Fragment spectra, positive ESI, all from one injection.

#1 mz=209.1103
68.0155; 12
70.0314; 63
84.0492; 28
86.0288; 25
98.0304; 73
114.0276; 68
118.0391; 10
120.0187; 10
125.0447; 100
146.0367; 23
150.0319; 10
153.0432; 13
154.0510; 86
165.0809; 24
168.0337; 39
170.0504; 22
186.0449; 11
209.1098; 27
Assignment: No confident formula. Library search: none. Elutes at 0.4 min.

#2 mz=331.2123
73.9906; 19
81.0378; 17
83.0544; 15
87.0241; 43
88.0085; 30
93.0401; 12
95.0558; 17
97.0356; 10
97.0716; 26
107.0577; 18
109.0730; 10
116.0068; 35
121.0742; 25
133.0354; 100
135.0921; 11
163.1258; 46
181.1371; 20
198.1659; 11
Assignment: Fragments with one fitting formula: 135.0921 C8H11N2+. No confident formula. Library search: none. Elutes at 3.9 min.

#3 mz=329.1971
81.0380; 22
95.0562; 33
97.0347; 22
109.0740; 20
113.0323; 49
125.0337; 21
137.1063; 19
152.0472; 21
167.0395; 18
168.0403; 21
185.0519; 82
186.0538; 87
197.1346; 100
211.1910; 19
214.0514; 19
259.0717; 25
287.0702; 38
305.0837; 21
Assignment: No confident formula. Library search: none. Elutes at 4.1 min.

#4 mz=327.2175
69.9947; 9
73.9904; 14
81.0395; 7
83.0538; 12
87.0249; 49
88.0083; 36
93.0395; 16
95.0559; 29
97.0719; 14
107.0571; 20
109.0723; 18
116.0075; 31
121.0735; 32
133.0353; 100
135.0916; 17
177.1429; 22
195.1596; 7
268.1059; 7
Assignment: Fragments with one fitting formula: 135.0916 C8H11N2+. No confident formula. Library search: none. Elutes at 4.3 min.

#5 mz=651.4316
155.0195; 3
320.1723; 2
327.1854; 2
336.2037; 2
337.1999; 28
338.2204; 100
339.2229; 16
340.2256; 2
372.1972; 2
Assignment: Tentative formulas, best first: C32H60N4NaO8+ (score 0.11, explains 100%). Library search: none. Elutes at 4.4 min.

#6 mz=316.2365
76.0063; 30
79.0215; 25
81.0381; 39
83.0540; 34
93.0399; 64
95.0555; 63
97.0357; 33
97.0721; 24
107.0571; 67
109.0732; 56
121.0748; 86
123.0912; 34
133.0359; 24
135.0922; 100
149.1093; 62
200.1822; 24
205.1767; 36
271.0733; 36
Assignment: Fragments with one fitting formula: 135.0922 C8H11N2+, 123.0912 C7H11N2+. No confident formula. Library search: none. Elutes at 4.4 min.

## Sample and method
Organism: Bacillus sp.
MS platform: impact HD
Preparation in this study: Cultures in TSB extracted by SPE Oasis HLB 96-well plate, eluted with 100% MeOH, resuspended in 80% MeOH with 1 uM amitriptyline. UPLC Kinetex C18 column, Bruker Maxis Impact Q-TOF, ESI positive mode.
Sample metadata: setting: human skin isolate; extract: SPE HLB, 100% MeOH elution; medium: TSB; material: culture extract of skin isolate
Data set: Human Skin Microbiome Isolates
